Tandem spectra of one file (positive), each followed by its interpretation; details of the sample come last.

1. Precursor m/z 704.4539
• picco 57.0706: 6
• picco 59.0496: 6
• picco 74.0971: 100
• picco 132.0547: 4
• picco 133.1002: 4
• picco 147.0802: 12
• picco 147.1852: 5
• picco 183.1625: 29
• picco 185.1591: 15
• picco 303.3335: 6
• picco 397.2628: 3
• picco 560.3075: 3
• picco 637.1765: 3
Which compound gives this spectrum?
Fragments with one fitting formula: 147.0802 C10H11O+, 59.0496 C3H7O+. No confident formula. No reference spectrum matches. RT 341 s.

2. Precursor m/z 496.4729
• picco 57.0706: 9 C4H9+
• picco 74.0971: 100 C4H12N+
• picco 89.0602: 26
• picco 117.0408: 3
• picco 133.0860: 15
• picco 152.1957: 4
• picco 159.9712: 3
• picco 172.8077: 3
• picco 196.1555: 3
• picco 218.2445: 20
• picco 280.2050: 4
• picco 303.3384: 5
Identity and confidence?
Ion formula probably C31H62NO3+. RT 342 s.

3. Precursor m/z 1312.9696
• picco 97.0649: 6 C6H9O+
• picco 99.0806: 13 C6H11O+
• picco 101.0961: 7 C6H13O+
• picco 115.0754: 26 C6H11O2+
• picco 117.0913: 100 C6H13O2+
• picco 151.0703: 4
• picco 157.1224: 7 C9H17O2+
• picco 175.1331: 24 C9H19O3+
• picco 704.9280: 4
• picco 815.2115: 5
Identity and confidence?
[M+NH4]+ of C66H134O23; best candidate, uncertain: CC(O)COC(C)COC(C)COC(C)COC(C)COC(C)COC(C)COC(C)COC(C)COC(C)COC(C)COC(C)COC(C)COC(C)COC(C)COC(C)COC(C)COC(C)COC(C)COC(C)COC(C)COC(C)CO. RT 345 s.
Ranked candidates for C66H134O23 [M+NH4]+: CC(O)COC(C)COC(C)COC(C)COC(C)COC(C)COC(C)COC(C)COC(C)COC(C)COC(C)COC(C)COC(C)COC(C)COC(C)COC(C)COC(C)COC(C)COC(C)COC(C)COC(C)COC(C)CO 62% | other 38%

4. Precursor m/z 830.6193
• picco 59.0496: 5 C3H7O+
• picco 74.0969: 5
• picco 86.0687: 3
• picco 89.0600: 19 C4H9O2+
• picco 133.0863: 11 C6H13O3+
• picco 138.0848: 4
• picco 224.8520: 3
• picco 311.2946: 100 C20H39O2+
• picco 311.3367: 4
• picco 354.6924: 3
What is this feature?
Likely CCCCCCCCCCCCCCCCCC(=O)OCCOCCOCCOCCOCCOCCOCCOCCOCCOCCOCCOCCO or a close isomer (C42H84O14, [M+NH4]+). Class: Fatty Acyls. RT 346 s.
Ranked candidates for C42H84O14 [M+NH4]+: CCCCCCCCCCCCCCCCCC(=O)OCCOCCOCCOCCOCCOCCOCCOCCOCCOCCOCCOCCO 71% | other 29%

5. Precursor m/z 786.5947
• picco 57.0706: 5 C4H9+
• picco 59.0496: 6 C3H7O+
• picco 71.0859: 4 C5H11+
• picco 74.0970: 12
• picco 87.0445: 3
• picco 89.0602: 19 C4H9O2+
• picco 132.0555: 4
• picco 133.0859: 10 C6H13O3+
• picco 183.1621: 7
• picco 303.3386: 6
• picco 311.2944: 100 C20H39O2+
• picco 311.3358: 3
Best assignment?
Tentatively CCCCCCCCCCCCCCCCCC(=O)OCCOCCOCCOCCOCCOCCOCCOCCOCCOCCOCCO or a related isomer (C40H80O13, [M+NH4]+). RT 346 s.
Ranked candidates for C40H80O13 [M+NH4]+: CCCCCCCCCCCCCCCCCC(=O)OCCOCCOCCOCCOCCOCCOCCOCCOCCOCCOCCO 66% | other 34%

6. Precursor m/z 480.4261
• picco 55.9047: 5
• picco 57.0704: 15 C4H9+
• picco 72.8749: 7
• picco 74.0970: 100
• picco 85.1019: 7 C6H13+
• picco 89.0600: 13
• picco 145.9734: 6
• picco 181.0148: 6
• picco 217.9017: 23
• picco 217.9282: 17
• picco 326.1619: 7
Identity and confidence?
Composition C26H58NO6+; not identified further. Class: Organooxygen compounds. This scan alone may not settle the call. RT 349 s.

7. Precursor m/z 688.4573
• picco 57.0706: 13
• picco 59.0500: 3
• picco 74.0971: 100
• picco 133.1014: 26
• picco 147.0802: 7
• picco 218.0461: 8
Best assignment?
Fragments with one fitting formula: 133.1014 C10H13+, 74.0971 C4H12N+. No confident formula. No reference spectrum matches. RT 351 s.

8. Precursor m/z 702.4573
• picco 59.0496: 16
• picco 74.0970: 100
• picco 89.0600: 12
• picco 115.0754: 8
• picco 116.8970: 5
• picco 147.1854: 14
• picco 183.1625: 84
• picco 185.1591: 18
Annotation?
Fragments with one fitting formula: 115.0754 C6H11O2+, 89.0600 C4H9O2+, 74.0970 C4H12N+, 59.0496 C3H7O+. Tentative formulas, best first: C40H64NO9+, score 0.45. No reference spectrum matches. RT 352 s.

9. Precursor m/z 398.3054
• picco 74.0968: 4
• picco 130.0651: 6 C9H8N+
• picco 134.1007: 4
• picco 158.0602: 100 C10H8NO+
• picco 159.0678: 28 C10H9NO+•
• picco 288.8804: 4
• picco 303.3233: 9
• picco 373.7726: 4
• picco 398.3053: 57 C26H40NO2+ precursor
What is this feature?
Ion formula probably C26H40NO2+. RT 352 s.
Ranked candidates for C26H39NO2 [M+H]+: CCCCCCCCCCCCCCCC(=O)OCc1ccc2cccnc2c1 (in silico) 5% | quinolin-4-ylmethyl hexadecanoate, CCCCCCCCCCCCCCCC(=O)OCc1ccnc2ccccc12 5% | other 90%

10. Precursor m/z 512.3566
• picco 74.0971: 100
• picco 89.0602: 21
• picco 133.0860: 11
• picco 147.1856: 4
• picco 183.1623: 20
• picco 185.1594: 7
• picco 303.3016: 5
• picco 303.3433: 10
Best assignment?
Fragments with one fitting formula: 133.0860 C6H13O3+, 89.0602 C4H9O2+. No confident formula. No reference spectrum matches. RT 359 s.

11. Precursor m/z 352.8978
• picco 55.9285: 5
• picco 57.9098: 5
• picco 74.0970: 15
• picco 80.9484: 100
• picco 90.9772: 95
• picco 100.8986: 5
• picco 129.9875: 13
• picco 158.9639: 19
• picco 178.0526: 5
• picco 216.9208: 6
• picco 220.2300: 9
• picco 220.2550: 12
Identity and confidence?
Likely inorganic or metal-containing ion. RT 363 s.

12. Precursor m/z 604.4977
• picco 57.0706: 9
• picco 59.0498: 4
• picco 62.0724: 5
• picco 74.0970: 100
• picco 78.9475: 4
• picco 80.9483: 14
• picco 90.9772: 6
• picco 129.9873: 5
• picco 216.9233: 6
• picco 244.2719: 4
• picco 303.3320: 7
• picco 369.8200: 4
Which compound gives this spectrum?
Fragments with one fitting formula: 74.0970 C4H12N+. Tentative formulas, best first: C34H70NO5S+, score 0.14. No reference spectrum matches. RT 364 s.

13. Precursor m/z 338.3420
• picco 55.0549: 44 C4H7+
• picco 57.0706: 90 C4H9+
• picco 67.0548: 23 C5H7+
• picco 69.0705: 100 C5H9+
• picco 71.0862: 56 C5H11+
• picco 81.0704: 44 C6H9+
• picco 83.0861: 91 C6H11+
• picco 85.1018: 32 C6H13+
• picco 95.0860: 46 C7H11+
• picco 97.0653: 24 C6H9O+
• picco 97.1016: 71 C7H13+
• picco 100.0762: 28 C5H10NO+
• picco 107.0858: 20 C8H11+
• picco 109.1015: 29 C8H13+
• picco 111.0807: 19 C7H11O+
• picco 111.1172: 30 C8H15+
• picco 114.0916: 47 C6H12NO+
• picco 121.1014: 32 C9H13+
• picco 135.1168: 30 C10H15+
• picco 149.1326: 22 C11H17+ loss of C11H27NO
• picco 303.3054: 22 C22H39+ loss of H2O + NH3
• picco 338.3415: 88 C22H44NO+ precursor
What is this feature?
Likely formula C22H43NO ([M+H]+, ion C22H44NO+). RT 365 s.

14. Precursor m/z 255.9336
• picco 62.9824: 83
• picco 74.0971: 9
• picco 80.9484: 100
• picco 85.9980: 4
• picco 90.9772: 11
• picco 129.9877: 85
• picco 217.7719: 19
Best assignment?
Likely inorganic or metal-containing ion. RT 366 s.

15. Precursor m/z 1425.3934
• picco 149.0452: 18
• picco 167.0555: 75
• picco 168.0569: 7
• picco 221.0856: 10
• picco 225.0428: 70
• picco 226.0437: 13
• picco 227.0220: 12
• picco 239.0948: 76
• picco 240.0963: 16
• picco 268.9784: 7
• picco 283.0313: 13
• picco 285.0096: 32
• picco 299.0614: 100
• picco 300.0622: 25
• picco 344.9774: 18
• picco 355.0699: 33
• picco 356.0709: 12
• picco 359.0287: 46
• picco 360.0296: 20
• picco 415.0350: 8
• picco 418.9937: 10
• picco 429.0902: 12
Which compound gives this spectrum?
Likely siloxane background ion. RT 367 s.

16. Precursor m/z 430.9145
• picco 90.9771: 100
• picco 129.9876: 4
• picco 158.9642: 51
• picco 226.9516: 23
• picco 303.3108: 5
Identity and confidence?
Likely salt cluster ion: C6H6O12Na7+. RT 371 s.

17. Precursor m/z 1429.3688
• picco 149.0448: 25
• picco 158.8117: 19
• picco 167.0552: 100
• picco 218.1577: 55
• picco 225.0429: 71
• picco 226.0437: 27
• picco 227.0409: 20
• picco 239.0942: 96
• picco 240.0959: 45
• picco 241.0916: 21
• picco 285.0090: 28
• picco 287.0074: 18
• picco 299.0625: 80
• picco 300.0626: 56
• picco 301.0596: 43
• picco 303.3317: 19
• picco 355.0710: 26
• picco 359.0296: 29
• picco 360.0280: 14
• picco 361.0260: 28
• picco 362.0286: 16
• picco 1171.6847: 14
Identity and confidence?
Likely siloxane background ion. RT 373 s.

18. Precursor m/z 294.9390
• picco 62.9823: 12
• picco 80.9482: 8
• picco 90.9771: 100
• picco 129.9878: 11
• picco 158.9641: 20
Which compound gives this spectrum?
Likely inorganic or metal-containing ion. RT 374 s.

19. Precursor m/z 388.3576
• picco 57.0706: 26 C4H9+
• picco 71.0862: 15 C5H11+
• picco 85.1018: 7 C6H13+
• picco 91.0548: 2
• picco 122.0603: 11 C7H8NO+
• picco 133.1013: 5 C10H13+
• picco 146.0965: 14 C10H12N+
• picco 164.1070: 81 C10H14NO+
• picco 388.3572: 100 C26H46NO+ precursor
Identity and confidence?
Likely formula C26H45NO ([M+H]+, ion C26H46NO+). RT 376 s.

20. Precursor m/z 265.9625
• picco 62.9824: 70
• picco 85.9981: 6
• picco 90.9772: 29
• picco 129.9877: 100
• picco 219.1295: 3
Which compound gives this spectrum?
Likely inorganic or metal-containing ion. RT 377 s.

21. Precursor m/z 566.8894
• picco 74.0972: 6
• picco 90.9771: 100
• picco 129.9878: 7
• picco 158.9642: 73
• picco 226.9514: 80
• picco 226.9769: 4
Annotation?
Likely inorganic or metal-containing ion. RT 379 s.

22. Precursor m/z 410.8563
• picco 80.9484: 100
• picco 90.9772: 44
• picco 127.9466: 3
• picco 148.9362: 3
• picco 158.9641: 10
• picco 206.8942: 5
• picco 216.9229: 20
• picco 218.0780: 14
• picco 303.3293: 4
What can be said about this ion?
Likely inorganic or metal-containing ion. RT 380 s.

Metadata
Source: Bacillus subtilis
Study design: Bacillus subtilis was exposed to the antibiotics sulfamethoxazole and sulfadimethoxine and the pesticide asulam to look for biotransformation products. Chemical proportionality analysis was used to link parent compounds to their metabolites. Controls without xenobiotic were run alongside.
Treatment: asulam
Title: ChemProp2-Xenobiotic Metabolism
